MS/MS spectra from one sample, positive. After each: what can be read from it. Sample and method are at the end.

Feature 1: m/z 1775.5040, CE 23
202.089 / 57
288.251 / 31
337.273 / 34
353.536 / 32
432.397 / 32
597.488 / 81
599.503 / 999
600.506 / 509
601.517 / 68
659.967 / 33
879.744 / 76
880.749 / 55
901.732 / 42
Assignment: Ion formula C114H200NO12+; adduct and structure open. Another ion of the same compound would help confirm this. Much of the strong signal is not assigned to this ion. Eluted at 690 s.

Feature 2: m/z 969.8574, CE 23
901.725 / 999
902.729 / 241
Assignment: Ion formula probably C61H113N2O6+. Another ion of the same compound would help confirm this. Much of the strong signal is not assigned to this ion. The spectrum may be mixed. Eluted at 690 s.

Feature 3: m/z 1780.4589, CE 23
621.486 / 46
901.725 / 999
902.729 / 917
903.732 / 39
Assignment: Ion formula C114H196NaO12+; adduct and structure open. Another ion of the same compound would help confirm this. Much of the strong signal is not assigned to this ion. Eluted at 690 s.

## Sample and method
Organism: Homo sapiens
Instrument: Thermo Orbitrap Exploris 240
Study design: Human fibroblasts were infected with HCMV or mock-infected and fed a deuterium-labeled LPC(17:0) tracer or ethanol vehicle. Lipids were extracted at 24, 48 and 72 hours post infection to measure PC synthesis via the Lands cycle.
Time: 72 hours post infection
Treatment: HCMV infection (TB40/E-GFP)
Strain: HFF-hTERT fibroblasts
Material: cultured fibroblast cells
Title: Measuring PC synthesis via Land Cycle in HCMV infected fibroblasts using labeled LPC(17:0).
